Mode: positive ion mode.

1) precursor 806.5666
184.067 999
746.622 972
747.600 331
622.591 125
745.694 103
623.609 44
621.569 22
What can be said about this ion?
Composition C46H81NO8P+; not identified further. RT = 1056 s

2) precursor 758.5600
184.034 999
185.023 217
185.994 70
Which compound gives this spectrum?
Candidate ion formulas, none certain: C41H81N3O5PS+ (score 0.20, explains 94%). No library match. RT = 1071 s

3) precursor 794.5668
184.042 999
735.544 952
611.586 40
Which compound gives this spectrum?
Ion formula probably C45H81NO8P+. Much of the strong signal is not assigned to this ion. RT = 1082 s

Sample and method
MS platform: LTQ Velos ETD
Run type: pooled QC
Method: LC-MS/MS lipidomics positive mode
Data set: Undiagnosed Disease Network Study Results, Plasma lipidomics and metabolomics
